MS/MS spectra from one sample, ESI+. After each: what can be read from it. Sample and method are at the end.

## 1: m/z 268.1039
119.0339;4 = C4H7O4+,121.0650;14,136.0619;100 = C5H6N5+ protonated adenine
137.0456;75 = C5H5N4O+,138.0481;5
ID: Likely Adenosine, Nc1ncnc2c1ncn2C1OC(CO)C(O)C1O (C10H13N5O4, [M+H]+). (p = 0.76). Elutes at 0.9 min.
Chance of each structure for C10H13N5O4 [M+H]+: Adenosine, Nc1ncnc2c1ncn2C1OC(CO)C(O)C1O: 0.76; other: 0.24

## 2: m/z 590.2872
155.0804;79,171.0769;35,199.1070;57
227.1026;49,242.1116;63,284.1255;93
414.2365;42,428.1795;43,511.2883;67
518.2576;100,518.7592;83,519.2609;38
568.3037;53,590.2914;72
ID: Formula: undetermined. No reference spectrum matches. Elutes at 2.2 min.

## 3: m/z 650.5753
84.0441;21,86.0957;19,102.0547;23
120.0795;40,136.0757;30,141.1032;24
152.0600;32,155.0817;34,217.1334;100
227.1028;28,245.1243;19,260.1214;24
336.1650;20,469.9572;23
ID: Small ions: 102.0547 C4H8NO2+, 86.0957 C5H12N+, 84.0441 C4H6NO+. Possible markers: 84.0441 (glutamate or glutamine fragment). Formula: undetermined. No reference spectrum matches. Elutes at 2.6 min.

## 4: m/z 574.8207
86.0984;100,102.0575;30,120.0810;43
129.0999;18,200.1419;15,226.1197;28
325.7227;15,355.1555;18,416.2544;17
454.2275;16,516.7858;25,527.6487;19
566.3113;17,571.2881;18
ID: Small ions: 120.0810 C8H10N+. Possible markers: 120.0810 (phenylalanine immonium). Formula: undetermined. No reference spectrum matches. Elutes at 3.0 min.

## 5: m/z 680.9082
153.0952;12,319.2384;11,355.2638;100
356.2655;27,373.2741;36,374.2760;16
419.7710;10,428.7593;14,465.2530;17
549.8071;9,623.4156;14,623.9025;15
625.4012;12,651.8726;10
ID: Formula: undetermined. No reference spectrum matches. Elutes at 4.9 min.

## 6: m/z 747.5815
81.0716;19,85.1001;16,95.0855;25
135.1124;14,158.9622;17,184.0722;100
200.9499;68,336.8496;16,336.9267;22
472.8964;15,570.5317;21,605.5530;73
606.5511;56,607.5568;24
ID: Small ions: 135.1124 C5H15N2O2+, 95.0855 C7H11+. Formula: undetermined. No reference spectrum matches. Elutes at 6.5 min.

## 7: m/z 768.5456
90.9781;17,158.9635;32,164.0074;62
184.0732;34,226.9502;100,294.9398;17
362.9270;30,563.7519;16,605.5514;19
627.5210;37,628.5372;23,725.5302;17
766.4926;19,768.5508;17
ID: Formula: undetermined. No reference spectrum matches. Elutes at 6.7 min.

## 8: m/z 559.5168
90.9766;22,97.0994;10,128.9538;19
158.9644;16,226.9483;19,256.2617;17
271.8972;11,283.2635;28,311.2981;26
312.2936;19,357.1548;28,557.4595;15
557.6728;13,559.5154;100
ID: Formula: undetermined. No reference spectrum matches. Elutes at 7.0 min.

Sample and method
Mass spectrometer: maXis
Strain: Prevotella nigrescens F0103
Run type: medium control
Method: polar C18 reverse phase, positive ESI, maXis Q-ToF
Extract: methanol
Time: 72 h anaerobic incubation
Medium: fecal culture medium with bile salts
Title: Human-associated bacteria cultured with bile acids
